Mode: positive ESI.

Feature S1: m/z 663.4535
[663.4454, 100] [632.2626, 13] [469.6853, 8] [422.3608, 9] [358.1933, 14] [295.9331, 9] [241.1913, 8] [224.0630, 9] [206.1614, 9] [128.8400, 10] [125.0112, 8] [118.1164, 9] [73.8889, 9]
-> Composition C42H64O4P+; not identified further. A better scan would help confirm this. tR 662 s.

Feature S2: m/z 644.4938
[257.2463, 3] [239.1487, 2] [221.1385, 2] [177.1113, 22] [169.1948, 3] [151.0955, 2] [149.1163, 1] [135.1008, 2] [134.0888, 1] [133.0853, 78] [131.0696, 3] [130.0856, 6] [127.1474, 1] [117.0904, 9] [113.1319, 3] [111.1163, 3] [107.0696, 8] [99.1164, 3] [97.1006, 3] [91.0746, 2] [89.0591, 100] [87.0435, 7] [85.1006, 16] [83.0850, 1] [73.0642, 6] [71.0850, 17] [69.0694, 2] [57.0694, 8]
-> Tentatively CCCCCCCCCCCCOCCOCCOCCOCCOCCOCCOCCOCCOCCOCCO or a related isomer (C32H66O11, [M+NH4]+). tR 663 s.
Assigned peaks: 57.0694: C4H9+ | 71.0850: C5H11+ | 73.0642: C4H9O+ | 85.1006: C6H13+ | 87.0435: C4H7O2+ | 89.0591: C4H9O2+ | 107.0696: C4H11O3+ | 117.0904: C6H13O2+ | 133.0853: C6H13O3+ | 177.1113: C8H17O4+
Structure candidates for C32H66O11 [M+NH4]+, most likely first: CCCCCCCCCCCCOCCOCCOCCOCCOCCOCCOCCOCCOCCOCCO, p=53% | none of these, p=47%

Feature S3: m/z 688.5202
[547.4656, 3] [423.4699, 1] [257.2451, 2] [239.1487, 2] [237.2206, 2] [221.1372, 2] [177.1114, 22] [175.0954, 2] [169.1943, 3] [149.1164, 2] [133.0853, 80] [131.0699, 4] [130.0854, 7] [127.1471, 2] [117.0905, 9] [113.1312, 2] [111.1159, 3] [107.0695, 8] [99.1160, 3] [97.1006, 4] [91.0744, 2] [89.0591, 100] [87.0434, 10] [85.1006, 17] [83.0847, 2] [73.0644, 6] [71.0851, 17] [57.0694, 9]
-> Tentatively CCCCCCCCCCCCOCCOCCOCCOCCOCCOCCOCCOCCOCCOCCOCCO or a related isomer (C34H70O12, [M+NH4]+). Likely class: Organooxygen compounds. tR 664 s.
Assigned peaks: 57.0694: C4H9+ | 71.0851: C5H11+ | 73.0644: C4H9O+ | 85.1006: C6H13+ | 87.0434: C4H7O2+ | 89.0591: C4H9O2+ | 107.0695: C4H11O3+ | 117.0905: C6H13O2+ | 133.0853: C6H13O3+ | 177.1114: C8H17O4+
Structure candidates for C34H70O12 [M+NH4]+, most likely first: CCCCCCCCCCCCOCCOCCOCCOCCOCCOCCOCCOCCOCCOCCOCCO, p=56% | none of these, p=44%

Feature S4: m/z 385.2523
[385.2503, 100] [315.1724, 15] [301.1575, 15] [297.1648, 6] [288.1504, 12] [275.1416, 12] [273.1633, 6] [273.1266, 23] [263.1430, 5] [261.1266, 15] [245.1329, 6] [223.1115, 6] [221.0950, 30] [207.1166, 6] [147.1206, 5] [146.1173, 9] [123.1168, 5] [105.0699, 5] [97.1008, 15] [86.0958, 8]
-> By mass alone: 97.1008 C7H13+, 86.0958 C5H12N+. Often a marker: 86.0958 (leucine or isoleucine immonium); isomers are possible. tR 666 s.

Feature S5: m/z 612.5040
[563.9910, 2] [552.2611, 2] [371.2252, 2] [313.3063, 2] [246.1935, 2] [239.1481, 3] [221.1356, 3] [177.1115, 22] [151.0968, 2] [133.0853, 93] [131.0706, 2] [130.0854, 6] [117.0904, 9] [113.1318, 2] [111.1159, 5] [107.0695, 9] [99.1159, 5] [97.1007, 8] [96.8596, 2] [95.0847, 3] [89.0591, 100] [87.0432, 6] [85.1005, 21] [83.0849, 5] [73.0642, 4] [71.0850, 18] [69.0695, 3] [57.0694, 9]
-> Tentatively CCCCCCCCCCCCCCCCOCCOCCOCCOCCOCCOCCOCCOCCO or a related isomer (C32H66O9, [M+NH4]+). tR 667 s.
Assigned peaks: 57.0694: C4H9+ | 71.0850: C5H11+ | 73.0642: C4H9O+ | 83.0849: C6H11+ | 85.1005: C6H13+ | 87.0432: C4H7O2+ | 97.1007: C7H13+ | 99.1159: C7H15+ | 107.0695: C4H11O3+ | 111.1159: C8H15+ | 117.0904: C6H13O2+
Structure candidates for C32H66O9 [M+NH4]+, most likely first: CCCCCCCCCCCCCCCCOCCOCCOCCOCCOCCOCCOCCOCCO, p=69% | none of these, p=31%

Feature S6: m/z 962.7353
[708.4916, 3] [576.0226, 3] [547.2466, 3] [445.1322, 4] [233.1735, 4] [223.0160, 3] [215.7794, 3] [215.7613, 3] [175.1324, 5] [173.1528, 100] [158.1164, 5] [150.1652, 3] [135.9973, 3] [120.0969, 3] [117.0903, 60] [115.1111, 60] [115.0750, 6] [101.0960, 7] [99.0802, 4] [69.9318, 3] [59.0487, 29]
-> Best ion formula, uncertain: C49H104NO16+. tR 669 s.
Assigned peaks: 59.0487: C3H7O+ | 101.0960: C6H13O+ | 115.0750: C6H11O2+ | 115.1111: C7H15O+ | 117.0903: C6H13O2+ | 158.1164: C8H16NO2+ | 173.1528: C10H21O2+ | 175.1324: C9H19O3+
Structure candidates for C49H100O16 [M+NH4]+, most likely first: CCCCOCC(C)OCC(C)OCC(C)OCC(C)OCC(C)OCC(C)OCC(C)OCC(C)OCC(C)OCC(C)OCC(C)OCC(C)OCC(C)OCC(C)OCC(C)O (in silico), p=13% | none of these, p=87%

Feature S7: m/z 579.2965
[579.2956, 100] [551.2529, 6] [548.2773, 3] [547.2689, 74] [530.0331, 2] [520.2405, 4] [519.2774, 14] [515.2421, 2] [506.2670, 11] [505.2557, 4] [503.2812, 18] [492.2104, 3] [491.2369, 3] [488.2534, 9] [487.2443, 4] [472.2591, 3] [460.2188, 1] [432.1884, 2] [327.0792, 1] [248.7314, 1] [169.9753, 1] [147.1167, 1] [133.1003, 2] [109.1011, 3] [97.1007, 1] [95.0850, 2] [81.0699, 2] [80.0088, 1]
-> Best ion formula, uncertain: C35H39N4O4+. Likely class: Tetrapyrroles and derivatives. tR 669 s.
Assigned peaks: 488.2534: C32H32N4O+• | 506.2670: C34H36NO3+ (CH3N3O lost) | 547.2689: C34H35N4O3+ (CH4O lost) | 579.2956: C35H39N4O4+ precursor
Structure candidates for C35H38N4O4 [M+H]+, most likely first: C=Cc1c2[nH]c(c1C)C=C1NC(=C3c4[nH]c(c(C)c4C(=O)C3C(=O)OC)C=c3[nH]c(c(C)c3CC)=C2)C(CCC=O)C1C, p=18% | C=Cc1c2[nH]c(c1C)C=C1NC(=C3c4[nH]c(c(C)c4C(=O)C3C(=O)OC)C=c3[nH]c(c(C=O)c3CC)=C2)C(CCC)C1C, p=13% | C=Cc1c(C)c2cc3nc(cc4nc(cc5[nH]c(cc1[nH]2)c(C)c5CC)C(C)=C4CCC(=O)OC)C(CCC(=O)O)=C3C, p=5% | CCc1c(C)c2cc3[nH]c(cc4nc(c5c6nc(cc1[nH]2)C(C)=C6CC5)C(CCC(=O)OC)C4C)c(C)c3C=CC(=O)O, p=3% | none of these, p=61%

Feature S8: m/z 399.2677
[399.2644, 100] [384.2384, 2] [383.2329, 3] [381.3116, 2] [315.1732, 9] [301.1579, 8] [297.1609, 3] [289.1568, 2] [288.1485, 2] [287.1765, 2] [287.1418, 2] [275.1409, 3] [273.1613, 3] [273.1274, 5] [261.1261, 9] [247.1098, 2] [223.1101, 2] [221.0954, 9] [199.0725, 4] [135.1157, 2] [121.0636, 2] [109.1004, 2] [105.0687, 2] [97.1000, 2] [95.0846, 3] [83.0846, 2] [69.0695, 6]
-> Candidate ion formulas, none certain: C29H35O+, score 0.77. Under C29H35O+: peaks explained: 315.1732 C23H23O+, 301.1579 C22H21O+, 289.1568 C21H21O+, 287.1418 C21H19O+, 275.1409 C20H19O+, 261.1261 C19H17O+, 247.1098 C18H15O+, 223.1101 C16H15O+, 221.0954 C16H13O+, 135.1157 C10H15+, 121.0636 C8H9O+, 109.1004 C8H13+, 105.0687 C8H9+, 97.1000 C7H13+, 95.0846 C7H11+, 83.0846 C6H11+, 69.0695 C5H9+. tR 676 s.

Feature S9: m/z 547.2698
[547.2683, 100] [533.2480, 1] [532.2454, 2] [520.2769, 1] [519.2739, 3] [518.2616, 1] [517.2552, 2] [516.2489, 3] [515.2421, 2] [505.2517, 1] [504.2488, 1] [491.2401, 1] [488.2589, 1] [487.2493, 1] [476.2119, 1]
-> Best ion formula, uncertain: C34H35N4O3+. tR 677 s.
Assigned peaks: 504.2488: C32H32N4O2+• | 515.2421: C33H31N4O2+ (CH4O lost) | 516.2489: C33H32N4O2+• | 519.2739: C33H35N4O2+ (CO lost) | 532.2454: C33H32N4O3+• | 547.2683: C34H35N4O3+ precursor
Structure candidates for C34H34N4O3 [M+H]+, most likely first: C=CC1=C(C)C2=NC1=CC1=NC(=CC3=C(C)C4=C(O)C5(OC)C(=O)CCC6C(=C5C4=N3)NC(=C2)C6C)C(CC)=C1C, p=45% | none of these, p=55%

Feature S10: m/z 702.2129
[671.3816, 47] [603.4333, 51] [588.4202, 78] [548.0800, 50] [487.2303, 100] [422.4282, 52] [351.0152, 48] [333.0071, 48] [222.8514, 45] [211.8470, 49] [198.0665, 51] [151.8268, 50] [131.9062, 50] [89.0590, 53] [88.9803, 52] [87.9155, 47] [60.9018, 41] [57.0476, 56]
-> Likely siloxane background ion. A better scan would help confirm this. tR 677 s.

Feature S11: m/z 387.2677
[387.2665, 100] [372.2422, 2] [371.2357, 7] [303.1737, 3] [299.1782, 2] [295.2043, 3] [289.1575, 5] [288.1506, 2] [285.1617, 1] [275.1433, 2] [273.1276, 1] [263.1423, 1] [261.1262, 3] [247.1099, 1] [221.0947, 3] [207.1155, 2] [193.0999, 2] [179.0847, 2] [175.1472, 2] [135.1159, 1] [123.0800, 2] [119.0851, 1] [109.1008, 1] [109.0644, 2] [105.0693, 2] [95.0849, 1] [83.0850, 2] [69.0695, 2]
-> Candidate ion formulas, none certain: C28H35O+, score 0.88. Under C28H35O+: peaks explained: 371.2357 C27H31O+, 303.1737 C22H23O+, 299.1782 C23H23+, 295.2043 C21H27O+, 289.1575 C21H21O+, 285.1617 C22H21+, 263.1423 C19H19O+, 261.1262 C19H17O+, 247.1099 C18H15O+, 221.0947 C16H13O+, 207.1155 C16H15+, 193.0999 C15H13+, 179.0847 C14H11+, 175.1472 C13H19+, 135.1159 C10H15+, 123.0800 C8H11O+, 119.0851 C9H11+, 109.1008 C8H13+, 109.0644 C7H9O+, 105.0693 C8H9+, 95.0849 C7H11+, 83.0850 C6H11+, 69.0695 C5H9+. tR 678 s.

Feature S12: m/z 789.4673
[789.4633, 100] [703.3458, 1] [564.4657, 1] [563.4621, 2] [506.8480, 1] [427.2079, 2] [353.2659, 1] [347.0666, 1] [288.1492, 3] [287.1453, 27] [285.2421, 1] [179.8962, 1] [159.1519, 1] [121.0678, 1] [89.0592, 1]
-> Best ion formula, uncertain: C42H71NaO10P+. tR 681 s.
Assigned peaks: 287.1453: C12H24NaO6+ | 563.4621: C33H64NaO5+ | 789.4633: C42H71NaO10P+ precursor

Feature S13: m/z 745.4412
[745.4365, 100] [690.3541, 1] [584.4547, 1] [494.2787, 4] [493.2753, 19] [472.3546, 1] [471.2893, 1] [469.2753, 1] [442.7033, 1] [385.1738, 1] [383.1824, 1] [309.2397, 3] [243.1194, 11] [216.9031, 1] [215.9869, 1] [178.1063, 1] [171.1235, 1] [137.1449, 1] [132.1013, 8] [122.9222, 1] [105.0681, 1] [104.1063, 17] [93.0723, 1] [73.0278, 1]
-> By mass alone: 132.1013 C6H14NO2+, 104.1063 C5H14NO+. Often a marker: 104.1063 (choline); isomers are possible. tR 683 s.

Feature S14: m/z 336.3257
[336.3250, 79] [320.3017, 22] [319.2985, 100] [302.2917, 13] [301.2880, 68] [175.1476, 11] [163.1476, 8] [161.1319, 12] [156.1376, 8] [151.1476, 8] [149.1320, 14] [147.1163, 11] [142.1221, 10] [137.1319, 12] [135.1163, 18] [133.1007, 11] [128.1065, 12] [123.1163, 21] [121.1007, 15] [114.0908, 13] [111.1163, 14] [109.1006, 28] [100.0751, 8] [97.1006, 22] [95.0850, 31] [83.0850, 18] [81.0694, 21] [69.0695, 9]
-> A weak lead: FA 22:2 amide, C22H41NO, [M+H]+. tR 685 s.
Assigned peaks: 69.0695: C5H9+ | 81.0694: C6H9+ | 83.0850: C6H11+ | 95.0850: C7H11+ | 97.1006: C7H13+ | 100.0751: C5H10NO+ | 109.1006: C8H13+ | 111.1163: C8H15+ | 114.0908: C6H12NO+ | 121.1007: C9H13+ | 123.1163: C9H15+ | 128.1065: C7H14NO+ | 133.1007: C10H13+ | 135.1163: C10H15+ | 137.1319: C10H17+ (C12H25NO lost) | 142.1221: C8H16NO+ (C14H26 lost) | 147.1163: C11H15+ (C11H27NO lost) | 149.1320: C11H17+ (C11H25NO lost) | 151.1476: C11H19+ (C11H23NO lost) | 156.1376: C9H18NO+ (C13H24 lost) | 161.1319: C12H17+ (C10H25NO lost) | 163.1476: C12H19+ (C10H23NO lost) | 175.1476: C13H19+ (C9H23NO lost) | 301.2880: C22H37+ (H2O + NH3 lost) | 319.2985: C22H39O+ (NH3 lost) | 336.3250: C22H42NO+ precursor

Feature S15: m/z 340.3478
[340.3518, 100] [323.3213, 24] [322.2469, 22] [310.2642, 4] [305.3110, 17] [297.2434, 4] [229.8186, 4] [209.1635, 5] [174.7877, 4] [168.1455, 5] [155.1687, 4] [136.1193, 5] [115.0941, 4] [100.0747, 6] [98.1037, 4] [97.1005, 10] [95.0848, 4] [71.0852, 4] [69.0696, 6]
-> By mass alone: 97.1005 C7H13+, 95.0848 C7H11+, 71.0852 C5H11+, 69.0696 C5H9+. tR 692 s.

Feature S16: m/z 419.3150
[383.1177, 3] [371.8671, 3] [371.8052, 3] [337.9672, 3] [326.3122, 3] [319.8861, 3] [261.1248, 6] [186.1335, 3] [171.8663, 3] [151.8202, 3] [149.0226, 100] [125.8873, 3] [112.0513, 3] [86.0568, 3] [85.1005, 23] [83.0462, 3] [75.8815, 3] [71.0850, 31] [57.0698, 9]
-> Candidate ion formulas, none certain: C26H43O4+, score 0.81. Top candidate: [M+H]+ of C26H42O4. Under C26H43O4+: assigned ions: 149.0226 C8H5O3+, 85.1005 C6H13+, 71.0850 C5H11+, 57.0698 C4H9+. tR 697 s.

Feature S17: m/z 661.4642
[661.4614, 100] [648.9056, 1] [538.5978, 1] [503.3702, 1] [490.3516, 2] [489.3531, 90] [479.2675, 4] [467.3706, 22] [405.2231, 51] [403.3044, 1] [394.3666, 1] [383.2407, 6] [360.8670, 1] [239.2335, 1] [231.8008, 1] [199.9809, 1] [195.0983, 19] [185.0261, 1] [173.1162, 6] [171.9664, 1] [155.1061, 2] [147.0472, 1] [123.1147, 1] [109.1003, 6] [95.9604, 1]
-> Best ion formula, uncertain: C37H66NaO8+. tR 702 s.
Assigned peaks: 109.1003: C8H13+ | 173.1162: C9H17O3+ | 195.0983: C9H16NaO3+ | 383.2407: C21H35O6+ | 405.2231: C21H34NaO6+ | 467.3706: C28H51O5+ (C9H15NaO3 lost) | 489.3531: C28H50NaO5+ (C9H16O3 lost) | 661.4614: C37H66NaO8+ precursor

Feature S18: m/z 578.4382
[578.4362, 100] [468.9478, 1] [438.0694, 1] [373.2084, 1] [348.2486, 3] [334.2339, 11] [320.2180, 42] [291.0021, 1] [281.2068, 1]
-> Best ion formula, uncertain: C32H61NNaO6+. tR 709 s.
Assigned peaks: 320.2180: C17H31NNaO3+ | 334.2339: C18H33NNaO3+ | 348.2486: C19H35NNaO3+ | 578.4362: C32H61NNaO6+ precursor

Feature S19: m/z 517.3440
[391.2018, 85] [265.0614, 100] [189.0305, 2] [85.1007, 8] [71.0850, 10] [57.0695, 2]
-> Best ion formula, uncertain: C31H50O4P+. Likely class: Organic phosphoric acids and derivatives. tR 716 s.
Assigned peaks: 71.0850: C5H11+ | 85.1007: C6H13+ | 265.0614: C13H14O4P+ | 391.2018: C22H32O4P+ (C9H18 lost)

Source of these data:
Source given for the study: environmental samples
Mass spectrometer: LTQ Orbitrap Elite
Method: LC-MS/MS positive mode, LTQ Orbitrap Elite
Material: seawater or river water
Setting: pier ocean water
Extract: PPL solid-phase extraction
Latitude and longitude as deposited: 32.58 N, 117.14 W
Site: Imperial Beach
Project: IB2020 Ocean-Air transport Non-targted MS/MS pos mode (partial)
